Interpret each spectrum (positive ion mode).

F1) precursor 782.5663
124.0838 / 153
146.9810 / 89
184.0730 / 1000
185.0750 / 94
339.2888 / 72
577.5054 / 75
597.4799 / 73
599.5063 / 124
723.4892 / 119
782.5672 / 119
Ion formula probably C42H82NNaO8P+. (p = 0.66). Observed at 11.4 min.
Peak formulas, by exact mass: 146.9810 C2H5NaO4P+ | 599.5063 C39H67O4+ | 723.4892 C39H73NaO8P+ | 782.5672 C42H82NNaO8P+ precursor

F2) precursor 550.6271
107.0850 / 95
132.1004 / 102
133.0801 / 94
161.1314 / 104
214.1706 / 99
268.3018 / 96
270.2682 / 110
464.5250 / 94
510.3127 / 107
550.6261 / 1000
Ion formula probably C38H80N+. This scan alone may not settle the call. Observed at 10.3 min.

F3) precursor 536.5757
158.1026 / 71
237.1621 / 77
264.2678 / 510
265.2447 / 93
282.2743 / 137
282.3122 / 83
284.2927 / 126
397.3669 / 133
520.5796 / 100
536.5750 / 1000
Ion formula probably C36H74NO+. This scan alone may not settle the call. Observed at 9.1 min.

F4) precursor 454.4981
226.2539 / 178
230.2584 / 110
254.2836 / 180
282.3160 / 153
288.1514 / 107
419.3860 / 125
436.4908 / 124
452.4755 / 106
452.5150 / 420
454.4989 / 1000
Ion formula probably C30H64NO+. Observed at 10.6 min.

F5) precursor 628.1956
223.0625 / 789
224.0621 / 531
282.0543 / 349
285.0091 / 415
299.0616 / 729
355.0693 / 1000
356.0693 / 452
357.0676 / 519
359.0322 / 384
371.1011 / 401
No formula scored well. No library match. Observed at 9.7 min.

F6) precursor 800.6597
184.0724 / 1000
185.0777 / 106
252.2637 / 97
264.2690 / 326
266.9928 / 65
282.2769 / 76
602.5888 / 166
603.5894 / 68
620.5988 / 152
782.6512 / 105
Mass differences fit H2O to 782.6512, C6H12O6 to 620.5988. No formula scored well. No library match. Observed at 9.0 min.

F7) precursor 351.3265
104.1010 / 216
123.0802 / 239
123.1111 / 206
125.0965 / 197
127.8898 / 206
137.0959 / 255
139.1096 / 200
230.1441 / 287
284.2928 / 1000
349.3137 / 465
By mass alone: 125.0965 C8H13O+. No formula scored well. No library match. Observed at 10.5 min.

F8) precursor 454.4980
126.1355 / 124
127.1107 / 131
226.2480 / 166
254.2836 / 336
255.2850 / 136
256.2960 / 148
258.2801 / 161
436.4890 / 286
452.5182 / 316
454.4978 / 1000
Ion formula probably C30H64NO+. Much of the strong signal is not assigned to this ion. Observed at 11.2 min.

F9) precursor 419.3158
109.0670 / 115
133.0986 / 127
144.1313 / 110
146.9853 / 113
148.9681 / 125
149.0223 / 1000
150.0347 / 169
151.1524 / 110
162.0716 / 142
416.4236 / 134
Ion formula probably C26H43O4+. Observed at 10.3 min.

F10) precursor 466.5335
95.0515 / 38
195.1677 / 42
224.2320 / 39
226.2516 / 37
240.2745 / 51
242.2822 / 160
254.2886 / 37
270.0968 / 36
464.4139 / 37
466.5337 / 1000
Ion formula probably C32H68N+. Observed at 11.3 min.

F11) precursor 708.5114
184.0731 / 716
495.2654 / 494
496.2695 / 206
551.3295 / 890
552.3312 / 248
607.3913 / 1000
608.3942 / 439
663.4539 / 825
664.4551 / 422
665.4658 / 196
Mass differences fit C2H7N to 663.4539. No formula scored well. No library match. Observed at 10.9 min.

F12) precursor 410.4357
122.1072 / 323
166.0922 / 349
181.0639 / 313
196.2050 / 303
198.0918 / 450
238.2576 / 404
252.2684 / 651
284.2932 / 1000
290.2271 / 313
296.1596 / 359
Ion formula probably C27H56NO+. Observed at 11.6 min.

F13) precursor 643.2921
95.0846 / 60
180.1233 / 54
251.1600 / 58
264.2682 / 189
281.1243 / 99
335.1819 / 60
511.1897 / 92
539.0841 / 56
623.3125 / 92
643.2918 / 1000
The ion is C33H50NaO7P2+. Another ion of the same compound would help confirm this. Observed at 9.9 min.

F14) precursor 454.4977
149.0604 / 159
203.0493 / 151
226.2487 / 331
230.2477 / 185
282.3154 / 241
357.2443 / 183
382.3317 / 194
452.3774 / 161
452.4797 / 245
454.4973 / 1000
The ion is C30H64NO+. This scan alone may not settle the call. Much of the strong signal is not assigned to this ion. Observed at 9.5 min.

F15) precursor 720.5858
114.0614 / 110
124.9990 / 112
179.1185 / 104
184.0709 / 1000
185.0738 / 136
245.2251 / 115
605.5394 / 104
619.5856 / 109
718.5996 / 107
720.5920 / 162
The ion is C40H83NO7P+. This scan alone may not settle the call. Observed at 11.8 min.

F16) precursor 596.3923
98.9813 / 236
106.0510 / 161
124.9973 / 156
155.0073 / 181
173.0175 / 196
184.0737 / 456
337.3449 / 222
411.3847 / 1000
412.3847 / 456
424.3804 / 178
Tentatively the lipid PS O-23:0 (C29H58NO9P, [M+H]+). (p = 0.57). Observed at 9.5 min.
Peak formulas, by exact mass: 337.3449 C23H45O+ | 411.3847 C26H51O3+ | 424.3804 C26H50NO3+

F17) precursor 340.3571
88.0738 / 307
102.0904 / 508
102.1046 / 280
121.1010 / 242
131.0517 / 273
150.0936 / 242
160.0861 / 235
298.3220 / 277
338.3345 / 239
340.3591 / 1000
Ion formula probably C22H46NO+. Observed at 10.8 min.

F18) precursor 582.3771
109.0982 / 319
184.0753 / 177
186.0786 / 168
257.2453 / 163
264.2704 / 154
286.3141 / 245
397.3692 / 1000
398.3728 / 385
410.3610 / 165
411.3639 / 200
Tentatively the lipid PS O-22:0 (C28H56NO9P, [M+H]+). (p = 0.57). Observed at 8.8 min.
Peak formulas, by exact mass: 397.3692 C25H49O3+ | 410.3610 C25H48NO3+

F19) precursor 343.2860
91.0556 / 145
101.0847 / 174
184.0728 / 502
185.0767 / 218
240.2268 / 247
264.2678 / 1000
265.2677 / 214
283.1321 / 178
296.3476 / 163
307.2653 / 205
Mass differences fit 2 H2O to 307.2653. No formula scored well. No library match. Observed at 8.8 min.

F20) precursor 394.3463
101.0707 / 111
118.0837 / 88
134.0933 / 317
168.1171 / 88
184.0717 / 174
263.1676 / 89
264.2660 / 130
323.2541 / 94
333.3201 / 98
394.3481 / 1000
By mass alone: 101.0707 C4H9N2O+. No formula scored well. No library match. Observed at 10.8 min.

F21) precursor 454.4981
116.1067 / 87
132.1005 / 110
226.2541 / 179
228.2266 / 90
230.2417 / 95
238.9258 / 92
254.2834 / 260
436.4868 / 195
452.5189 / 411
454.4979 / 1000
Ion formula probably C30H64NO+. Observed at 11.7 min.

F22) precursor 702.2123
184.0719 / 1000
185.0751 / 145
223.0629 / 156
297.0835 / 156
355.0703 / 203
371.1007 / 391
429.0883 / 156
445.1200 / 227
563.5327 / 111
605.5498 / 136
Reads as siloxane background ion. This scan alone may not settle the call. (p = 0.93). Observed at 10.3 min.

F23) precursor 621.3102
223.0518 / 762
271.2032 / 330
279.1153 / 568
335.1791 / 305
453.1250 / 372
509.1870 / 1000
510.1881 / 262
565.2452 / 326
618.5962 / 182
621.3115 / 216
Tentatively CC(C)(C)c1ccc(OP2OCC3(CO2)COP(=O)(Oc2ccc(C(C)(C)C)cc2C(C)(C)C)OC3)c(C(C)(C)C)c1 or a related isomer (C33H50O7P2, [M+H]+). (p = 0.50). Observed at 9.9 min.
Peak formulas, by exact mass: 223.0518 C11H12O3P+ | 335.1791 C26H23+ | 453.1250 C21H27O7P2+ | 509.1870 C25H35O7P2+ | 565.2452 C29H43O7P2+ | 621.3115 C33H51O7P2+ precursor
Possible structures for C33H50O7P2 [M+H]+ (probability): CC(C)(C)c1ccc(OP2OCC3(CO2)COP(=O)(Oc2ccc(C(C)(C)C)cc2C(C)(C)C)OC3)c(C(C)(C)C)c1: 0.35 | not listed: 0.65

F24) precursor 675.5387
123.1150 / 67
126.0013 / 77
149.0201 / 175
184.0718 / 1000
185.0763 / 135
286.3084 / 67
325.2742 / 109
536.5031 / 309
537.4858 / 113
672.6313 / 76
The ion is C37H76N2O6P+. This scan alone may not settle the call. Observed at 10.1 min.

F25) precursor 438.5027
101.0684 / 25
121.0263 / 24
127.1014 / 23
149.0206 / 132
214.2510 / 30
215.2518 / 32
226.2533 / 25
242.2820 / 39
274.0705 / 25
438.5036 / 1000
Ion formula probably C30H64N+. Observed at 10.1 min.

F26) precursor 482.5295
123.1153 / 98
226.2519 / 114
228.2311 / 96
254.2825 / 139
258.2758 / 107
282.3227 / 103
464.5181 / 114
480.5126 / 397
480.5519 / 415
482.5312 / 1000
The ion is C32H68NO+. This scan alone may not settle the call. Observed at 9.4 min.

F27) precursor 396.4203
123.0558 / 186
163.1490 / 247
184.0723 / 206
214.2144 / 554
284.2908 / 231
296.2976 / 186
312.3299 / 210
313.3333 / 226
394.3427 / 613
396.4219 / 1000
By mass alone: 163.1490 C12H19+. No formula scored well. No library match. Observed at 11.4 min.

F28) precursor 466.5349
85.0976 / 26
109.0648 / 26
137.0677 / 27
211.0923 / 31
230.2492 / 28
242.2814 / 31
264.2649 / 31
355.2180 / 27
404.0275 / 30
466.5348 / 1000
Ion formula probably C32H68N+. Observed at 9.3 min.

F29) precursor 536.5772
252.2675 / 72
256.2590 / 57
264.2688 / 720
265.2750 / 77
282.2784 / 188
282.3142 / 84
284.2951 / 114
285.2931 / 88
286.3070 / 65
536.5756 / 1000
Ion formula probably C36H74NO+. (p = 0.57). Observed at 9.5 min.
Peak formulas, by exact mass: 252.2675 C17H34N+ | 264.2688 C18H34N+ | 282.2784 C18H36NO+ | 282.3142 C19H40N+ | 284.2951 C18H38NO+ | 536.5756 C36H74NO+ precursor

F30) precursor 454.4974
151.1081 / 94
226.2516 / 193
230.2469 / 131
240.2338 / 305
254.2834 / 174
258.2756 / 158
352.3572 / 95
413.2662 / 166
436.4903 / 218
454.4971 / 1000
Ion formula probably C30H64NO+. Observed at 10.1 min.

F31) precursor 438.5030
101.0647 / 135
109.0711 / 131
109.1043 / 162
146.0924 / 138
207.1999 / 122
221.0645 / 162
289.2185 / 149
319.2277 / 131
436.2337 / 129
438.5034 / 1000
Ion formula probably C30H64N+. Much of the strong signal is not assigned to this ion. Observed at 11.1 min.

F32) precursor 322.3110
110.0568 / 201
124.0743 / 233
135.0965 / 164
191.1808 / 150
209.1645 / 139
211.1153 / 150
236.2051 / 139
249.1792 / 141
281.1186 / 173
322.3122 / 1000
Ion formula probably C21H40NO+. Much of the strong signal is not assigned to this ion. Observed at 11.3 min.

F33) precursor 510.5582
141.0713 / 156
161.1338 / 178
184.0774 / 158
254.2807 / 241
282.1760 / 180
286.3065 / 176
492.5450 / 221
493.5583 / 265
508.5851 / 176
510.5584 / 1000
Ion formula probably C34H72NO+. This scan alone may not settle the call. Much of the strong signal is not assigned to this ion. Observed at 8.9 min.

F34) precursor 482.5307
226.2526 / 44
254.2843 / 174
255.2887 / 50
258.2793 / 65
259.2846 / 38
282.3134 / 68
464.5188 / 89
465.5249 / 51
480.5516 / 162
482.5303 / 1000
Ion C32H68NO+, likely [M+H]+ of C32H67NO; structure open. (p = 0.83). Observed at 11.8 min.
Peak formulas, by exact mass: 226.2526 C15H32N+ | 254.2843 C17H36N+ | 258.2793 C16H36NO+ | 282.3134 C19H40N+ | 464.5188 C32H66N+ | 482.5303 C32H68NO+ precursor
Possible structures for C32H67NO [M+H]+ (probability): N-hexadecylhexadecan-1-amine oxide, CCCCCCCCCCCCCCCC[NH+]([O-])CCCCCCCCCCCCCCCC: 0.26 | CCCCCCCCCCCCCCCCCC[NH+]([O-])CCCCCCCCCCCCCC (in silico): 0.05 | not listed: 0.69

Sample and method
Species named by the depositors: Pseudomonas aeruginosa group
Instrument: maXis
This injection: setting: pH 7; material: sputum culture in artificial CF medium; health: cystic fibrosis
Title: WinCF pH Experiments
